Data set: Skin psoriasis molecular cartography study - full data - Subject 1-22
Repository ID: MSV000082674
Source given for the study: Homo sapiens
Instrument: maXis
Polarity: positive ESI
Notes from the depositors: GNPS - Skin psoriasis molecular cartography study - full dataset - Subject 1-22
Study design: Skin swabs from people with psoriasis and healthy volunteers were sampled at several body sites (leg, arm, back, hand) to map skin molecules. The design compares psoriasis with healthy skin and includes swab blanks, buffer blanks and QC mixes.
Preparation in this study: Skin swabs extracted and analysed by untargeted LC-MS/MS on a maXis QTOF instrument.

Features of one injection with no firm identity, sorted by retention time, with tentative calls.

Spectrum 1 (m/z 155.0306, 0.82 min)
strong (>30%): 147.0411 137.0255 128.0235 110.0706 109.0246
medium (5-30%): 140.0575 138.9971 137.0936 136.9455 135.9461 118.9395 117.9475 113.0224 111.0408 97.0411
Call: Precursor loses CO2 to 111.0408, CH2O2 to 109.0246.

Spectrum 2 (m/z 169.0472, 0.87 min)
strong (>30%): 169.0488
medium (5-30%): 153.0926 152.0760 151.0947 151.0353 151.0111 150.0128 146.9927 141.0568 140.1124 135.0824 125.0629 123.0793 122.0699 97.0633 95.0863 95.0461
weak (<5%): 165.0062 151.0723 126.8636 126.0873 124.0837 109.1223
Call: Precursor loses C2H2O3 to 95.0461.

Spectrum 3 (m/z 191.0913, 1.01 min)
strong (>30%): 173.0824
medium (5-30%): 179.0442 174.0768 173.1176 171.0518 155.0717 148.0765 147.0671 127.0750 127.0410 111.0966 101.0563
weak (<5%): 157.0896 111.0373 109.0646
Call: Ion formula C8H15O5+; adduct and structure open. This scan alone may not settle the call.
